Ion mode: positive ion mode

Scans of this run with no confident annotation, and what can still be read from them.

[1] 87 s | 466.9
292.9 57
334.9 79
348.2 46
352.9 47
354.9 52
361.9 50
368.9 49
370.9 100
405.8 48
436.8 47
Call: Likely inorganic or metal-containing ion. (p = 0.65)

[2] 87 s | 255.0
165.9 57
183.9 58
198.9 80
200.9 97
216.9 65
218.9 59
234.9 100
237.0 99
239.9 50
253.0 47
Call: Likely inorganic or metal-containing ion. (p = 0.65)

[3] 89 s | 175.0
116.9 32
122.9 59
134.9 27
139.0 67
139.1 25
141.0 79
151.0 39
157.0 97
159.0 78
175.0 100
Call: Likely inorganic or metal-containing ion. (p = 0.65)

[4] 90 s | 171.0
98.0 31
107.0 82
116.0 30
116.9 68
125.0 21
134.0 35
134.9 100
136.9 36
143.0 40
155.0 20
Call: Likely inorganic or metal-containing ion. (p = 0.65)

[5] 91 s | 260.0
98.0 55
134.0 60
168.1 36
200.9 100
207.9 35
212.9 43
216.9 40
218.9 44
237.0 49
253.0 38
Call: Likely inorganic or metal-containing ion. (p = 0.65)

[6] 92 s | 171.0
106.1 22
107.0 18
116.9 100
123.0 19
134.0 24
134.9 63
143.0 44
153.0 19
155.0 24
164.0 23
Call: Likely inorganic or metal-containing ion. (p = 0.65)

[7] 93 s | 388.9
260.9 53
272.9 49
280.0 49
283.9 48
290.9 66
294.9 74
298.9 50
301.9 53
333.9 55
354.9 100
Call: Likely inorganic or metal-containing ion. (p = 0.65)

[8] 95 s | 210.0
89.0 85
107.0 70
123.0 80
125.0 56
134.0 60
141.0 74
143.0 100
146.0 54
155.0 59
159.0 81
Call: Likely inorganic or metal-containing ion. (p = 0.65)

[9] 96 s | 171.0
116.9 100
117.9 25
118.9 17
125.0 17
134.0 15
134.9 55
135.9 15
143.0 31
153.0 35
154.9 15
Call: Likely inorganic or metal-containing ion. (p = 0.80)

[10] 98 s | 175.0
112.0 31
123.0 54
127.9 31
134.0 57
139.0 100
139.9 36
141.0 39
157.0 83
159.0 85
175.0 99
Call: Likely inorganic or metal-containing ion. (p = 0.65)

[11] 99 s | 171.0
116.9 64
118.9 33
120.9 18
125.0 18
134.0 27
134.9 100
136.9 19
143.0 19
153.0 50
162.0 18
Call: Likely inorganic or metal-containing ion. (p = 0.65)

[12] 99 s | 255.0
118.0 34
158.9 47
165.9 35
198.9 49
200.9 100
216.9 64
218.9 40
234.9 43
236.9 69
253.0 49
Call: Likely inorganic or metal-containing ion. (p = 0.65)

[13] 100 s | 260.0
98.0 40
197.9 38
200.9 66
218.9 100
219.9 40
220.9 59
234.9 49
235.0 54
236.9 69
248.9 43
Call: Likely inorganic or metal-containing ion. (p = 0.65)

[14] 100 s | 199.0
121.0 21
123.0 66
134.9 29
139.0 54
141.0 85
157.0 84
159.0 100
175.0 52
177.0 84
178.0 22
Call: Likely inorganic or metal-containing ion. (p = 0.80)

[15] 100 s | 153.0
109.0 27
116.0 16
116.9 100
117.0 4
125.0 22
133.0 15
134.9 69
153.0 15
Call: Likely inorganic or metal-containing ion. (p = 0.80)

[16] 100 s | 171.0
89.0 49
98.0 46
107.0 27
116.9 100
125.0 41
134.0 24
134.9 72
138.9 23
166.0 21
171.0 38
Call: Likely inorganic or metal-containing ion. (p = 0.80)

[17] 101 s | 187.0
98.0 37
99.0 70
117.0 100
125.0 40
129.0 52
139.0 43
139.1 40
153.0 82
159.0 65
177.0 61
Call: Likely inorganic or metal-containing ion. (p = 0.65)

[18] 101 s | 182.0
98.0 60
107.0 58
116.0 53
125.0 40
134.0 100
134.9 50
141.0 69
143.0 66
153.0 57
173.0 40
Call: Likely inorganic or metal-containing ion. (p = 0.65)

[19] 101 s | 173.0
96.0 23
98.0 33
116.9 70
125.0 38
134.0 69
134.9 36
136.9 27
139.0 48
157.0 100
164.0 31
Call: Likely inorganic or metal-containing ion. (p = 0.65)

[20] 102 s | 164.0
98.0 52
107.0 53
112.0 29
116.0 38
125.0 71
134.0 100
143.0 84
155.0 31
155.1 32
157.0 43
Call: Likely inorganic or metal-containing ion. (p = 0.65)

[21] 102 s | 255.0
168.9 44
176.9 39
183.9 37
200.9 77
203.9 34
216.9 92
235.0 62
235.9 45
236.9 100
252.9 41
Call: Likely inorganic or metal-containing ion. (p = 0.65)

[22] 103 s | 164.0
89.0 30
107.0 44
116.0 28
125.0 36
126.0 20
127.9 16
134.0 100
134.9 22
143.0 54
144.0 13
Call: Likely inorganic or metal-containing ion. (p = 0.80)

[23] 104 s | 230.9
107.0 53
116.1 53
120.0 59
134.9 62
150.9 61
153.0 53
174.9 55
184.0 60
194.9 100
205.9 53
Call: Likely inorganic or metal-containing ion. (p = 0.65)

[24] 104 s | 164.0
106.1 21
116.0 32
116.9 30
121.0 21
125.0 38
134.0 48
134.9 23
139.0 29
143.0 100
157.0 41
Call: Likely inorganic or metal-containing ion. (p = 0.65)

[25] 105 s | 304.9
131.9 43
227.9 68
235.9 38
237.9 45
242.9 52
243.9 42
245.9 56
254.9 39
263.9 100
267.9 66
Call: Likely inorganic or metal-containing ion. (p = 0.65)

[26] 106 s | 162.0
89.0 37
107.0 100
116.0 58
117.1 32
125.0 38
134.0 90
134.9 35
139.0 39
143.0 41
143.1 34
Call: Likely inorganic or metal-containing ion. (p = 0.80)

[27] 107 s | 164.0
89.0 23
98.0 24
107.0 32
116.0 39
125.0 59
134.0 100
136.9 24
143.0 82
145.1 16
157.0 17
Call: Likely inorganic or metal-containing ion. (p = 0.80)

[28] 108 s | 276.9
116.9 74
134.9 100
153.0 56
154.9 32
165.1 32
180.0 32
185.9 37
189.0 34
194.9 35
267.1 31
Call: Likely inorganic or metal-containing ion. (p = 0.65)

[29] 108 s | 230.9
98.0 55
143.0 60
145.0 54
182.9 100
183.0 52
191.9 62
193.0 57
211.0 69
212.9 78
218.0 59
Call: Likely inorganic or metal-containing ion. (p = 0.65)

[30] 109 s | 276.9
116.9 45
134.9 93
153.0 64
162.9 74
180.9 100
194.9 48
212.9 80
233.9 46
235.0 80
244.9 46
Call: Likely inorganic or metal-containing ion. (p = 0.65)
